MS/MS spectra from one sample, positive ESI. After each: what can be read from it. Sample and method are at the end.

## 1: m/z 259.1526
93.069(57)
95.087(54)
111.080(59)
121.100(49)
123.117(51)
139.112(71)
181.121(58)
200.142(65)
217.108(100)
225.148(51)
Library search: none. Ranked ion formulas (unconfirmed): C13H23O5+ 0.48. Low-mass fragments fit 95.087 C7H11+. RT 3.8 min.

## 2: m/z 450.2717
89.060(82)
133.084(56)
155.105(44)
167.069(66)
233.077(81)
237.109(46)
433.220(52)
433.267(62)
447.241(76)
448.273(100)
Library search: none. No formula scored well. Low-mass fragments fit 89.060 C4H9O2+. Possible markers: 89.060 (polyethylene glycol unit). RT 3.8 min.

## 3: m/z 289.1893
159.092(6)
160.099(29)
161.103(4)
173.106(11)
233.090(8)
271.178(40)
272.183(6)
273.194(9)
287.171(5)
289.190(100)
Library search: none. Ranked ion formulas (unconfirmed): C17H25N2O2+ 0.66. If right, neutral C17H24N2O2, [M+H]+. Assuming C17H25N2O2+: assigned ions: 271.178 C17H23N2O+, 173.106 C11H13N2+, 159.092 C10H11N2+. Mass differences fit H2O to 271.178. RT 3.8 min.

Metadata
Organism or sample type: Homo sapiens
Mass spectrometer: impact
Study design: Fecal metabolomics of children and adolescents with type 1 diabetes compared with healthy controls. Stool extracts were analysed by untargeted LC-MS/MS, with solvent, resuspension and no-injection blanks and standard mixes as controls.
Sample: material: feces; clinical group: healthy; extract: methanol-water (1:1); method: C18 reverse phase, positive ESI, Bruker Maxis Impact
Title: SEED Grants - - Fecal
